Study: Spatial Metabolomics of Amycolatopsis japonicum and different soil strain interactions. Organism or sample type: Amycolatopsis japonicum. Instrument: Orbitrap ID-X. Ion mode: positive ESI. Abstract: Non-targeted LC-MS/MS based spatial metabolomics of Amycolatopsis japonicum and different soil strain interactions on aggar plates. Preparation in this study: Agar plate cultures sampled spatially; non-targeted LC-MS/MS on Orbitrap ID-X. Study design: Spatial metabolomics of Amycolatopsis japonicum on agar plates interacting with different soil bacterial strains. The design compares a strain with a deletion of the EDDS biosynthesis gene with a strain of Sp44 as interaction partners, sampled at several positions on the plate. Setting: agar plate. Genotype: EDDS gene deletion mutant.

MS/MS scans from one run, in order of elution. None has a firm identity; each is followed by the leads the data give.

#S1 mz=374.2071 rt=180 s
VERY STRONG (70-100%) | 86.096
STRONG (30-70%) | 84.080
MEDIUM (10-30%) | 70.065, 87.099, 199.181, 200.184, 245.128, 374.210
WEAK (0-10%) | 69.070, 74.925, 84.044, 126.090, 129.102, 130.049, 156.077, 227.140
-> Main product ions: 245.128 C14H17N2O2+, 86.096 C5H12N+, 84.080 C5H10N+, 70.065 C4H8N+. Best ion formula, uncertain: C20H28N3O4+.

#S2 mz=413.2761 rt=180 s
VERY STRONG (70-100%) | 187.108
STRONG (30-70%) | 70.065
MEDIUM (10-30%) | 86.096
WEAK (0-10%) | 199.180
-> Main product ions: 187.108 C8H15N2O3+, 70.065 C4H8N+. Tentatively CCC(C)C(NC(=O)C(N)CC(C)C)C(=O)N1CCCC1C(=O)NC(C)C(=O)O or a related isomer (C20H36N4O5, [M+H]+). Likely class: Polypeptides.
Possible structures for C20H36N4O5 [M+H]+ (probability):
- 18% CCC(C)C(NC(=O)C(N)CC(C)C)C(=O)N1CCCC1C(=O)NC(C)C(=O)O
- 6% CCC(C)C(N)C(=O)NC(C(=O)N1CCCC1C(=O)NC(C)C(=O)O)C(C)CC (in silico)
- 76% none of these

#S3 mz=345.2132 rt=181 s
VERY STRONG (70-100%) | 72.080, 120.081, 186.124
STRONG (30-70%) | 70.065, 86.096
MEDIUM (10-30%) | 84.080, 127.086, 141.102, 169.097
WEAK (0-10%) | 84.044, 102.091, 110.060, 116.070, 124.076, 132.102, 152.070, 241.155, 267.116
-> Likely formula C15H28N4O5 ([M+H]+, ion C15H29N4O5+). This scan alone may not settle the call.
Possible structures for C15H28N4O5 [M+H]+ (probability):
- 8% Asn-Val-Ile, CCC(C)C(NC(=O)C(NC(=O)C(N)CC(N)=O)C(C)C)C(=O)O
- 4% Asn-Val-Leu, CC(C)CC(NC(=O)C(NC(=O)C(N)CC(N)=O)C(C)C)C(=O)O
- 88% none of these
